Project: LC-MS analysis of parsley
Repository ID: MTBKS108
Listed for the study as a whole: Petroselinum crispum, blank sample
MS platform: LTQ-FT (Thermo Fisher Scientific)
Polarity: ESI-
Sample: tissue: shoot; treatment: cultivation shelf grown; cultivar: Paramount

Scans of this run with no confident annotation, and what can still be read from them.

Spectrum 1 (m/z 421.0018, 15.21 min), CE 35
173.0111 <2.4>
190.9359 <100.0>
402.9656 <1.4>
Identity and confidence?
Reads as inorganic or metal-containing ion. This scan alone may not settle the call. Estimated probability 0.78.

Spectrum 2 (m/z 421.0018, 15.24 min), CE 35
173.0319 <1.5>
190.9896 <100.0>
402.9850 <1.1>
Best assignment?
Reads as inorganic or metal-containing ion. This scan alone may not settle the call. Estimated probability 0.78.

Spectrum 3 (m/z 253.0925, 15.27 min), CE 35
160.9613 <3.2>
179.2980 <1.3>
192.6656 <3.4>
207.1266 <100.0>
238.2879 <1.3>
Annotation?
Tentative composition C9H17O8-. This scan alone may not settle the call. Some main peaks are unassigned, so the spectrum may be mixed.

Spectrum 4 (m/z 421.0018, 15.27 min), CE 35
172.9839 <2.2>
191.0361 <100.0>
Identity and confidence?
Reads as inorganic or metal-containing ion. This scan alone may not settle the call. Estimated probability 0.78.

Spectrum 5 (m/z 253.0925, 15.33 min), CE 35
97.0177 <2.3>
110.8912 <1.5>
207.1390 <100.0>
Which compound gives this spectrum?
Tentative composition C9H17O8-. This scan alone may not settle the call. Some main peaks are unassigned, so the spectrum may be mixed.

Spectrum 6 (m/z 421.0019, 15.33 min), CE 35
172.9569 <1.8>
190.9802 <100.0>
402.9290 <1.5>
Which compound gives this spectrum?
Reads as inorganic or metal-containing ion. This scan alone may not settle the call. Estimated probability 0.78.

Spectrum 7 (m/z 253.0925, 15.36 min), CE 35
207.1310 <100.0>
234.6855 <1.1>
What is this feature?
Tentative composition C9H17O8-. This scan alone may not settle the call. Some main peaks are unassigned, so the spectrum may be mixed.

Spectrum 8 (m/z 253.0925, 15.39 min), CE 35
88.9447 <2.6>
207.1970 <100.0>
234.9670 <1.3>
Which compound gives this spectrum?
Tentative composition C9H17O8-. This scan alone may not settle the call. Some main peaks are unassigned, so the spectrum may be mixed.

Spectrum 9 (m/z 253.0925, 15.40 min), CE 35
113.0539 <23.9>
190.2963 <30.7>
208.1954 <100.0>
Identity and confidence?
Tentative composition C9H17O8-. This scan alone may not settle the call. Some main peaks are unassigned, so the spectrum may be mixed.

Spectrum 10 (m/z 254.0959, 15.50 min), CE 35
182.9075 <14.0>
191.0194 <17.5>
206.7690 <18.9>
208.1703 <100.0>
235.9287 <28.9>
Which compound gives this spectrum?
Tentative composition C9H17O8-. What was isolated is the M+1 isotope of that ion.

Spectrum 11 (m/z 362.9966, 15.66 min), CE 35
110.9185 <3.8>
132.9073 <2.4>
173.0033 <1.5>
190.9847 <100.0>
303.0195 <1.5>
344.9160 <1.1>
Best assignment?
Reads as inorganic or metal-containing ion. Estimated probability 0.65.

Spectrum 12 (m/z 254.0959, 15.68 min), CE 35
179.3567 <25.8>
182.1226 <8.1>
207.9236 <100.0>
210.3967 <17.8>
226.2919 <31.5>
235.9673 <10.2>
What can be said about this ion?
Tentative composition C9H17O8-. What was isolated is the M+1 isotope of that ion.

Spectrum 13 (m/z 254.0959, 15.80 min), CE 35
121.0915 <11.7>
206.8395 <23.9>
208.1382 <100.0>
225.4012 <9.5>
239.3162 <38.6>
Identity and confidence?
Tentative composition C9H17O8-. What was isolated is the M+1 isotope of that ion.

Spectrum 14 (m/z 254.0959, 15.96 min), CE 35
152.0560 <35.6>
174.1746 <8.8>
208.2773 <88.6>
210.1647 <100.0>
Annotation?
Tentative composition C9H17O8-. What was isolated is the M+1 isotope of that ion.

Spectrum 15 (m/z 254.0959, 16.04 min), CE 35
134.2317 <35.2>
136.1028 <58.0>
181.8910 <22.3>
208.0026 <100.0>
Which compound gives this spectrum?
Tentative composition C9H17O8-. What was isolated is the M+1 isotope of that ion.

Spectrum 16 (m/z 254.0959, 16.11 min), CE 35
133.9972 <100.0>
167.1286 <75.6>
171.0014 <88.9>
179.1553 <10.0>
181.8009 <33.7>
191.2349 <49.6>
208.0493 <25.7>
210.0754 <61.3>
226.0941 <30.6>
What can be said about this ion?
Tentative composition C9H17O8-. What was isolated is the M+1 isotope of that ion.

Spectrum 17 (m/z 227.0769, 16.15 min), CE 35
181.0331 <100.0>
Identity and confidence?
Tentative composition C7H15O8-. Another ion of the same compound would help confirm this. Some main peaks are unassigned, so the spectrum may be mixed.

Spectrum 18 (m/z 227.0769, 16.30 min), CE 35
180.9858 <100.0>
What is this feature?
Tentative composition C7H15O8-. Another ion of the same compound would help confirm this. Some main peaks are unassigned, so the spectrum may be mixed.

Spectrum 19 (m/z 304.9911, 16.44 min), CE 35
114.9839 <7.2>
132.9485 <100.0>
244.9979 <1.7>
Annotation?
Reads as inorganic or metal-containing ion. This scan alone may not settle the call. Estimated probability 0.78.
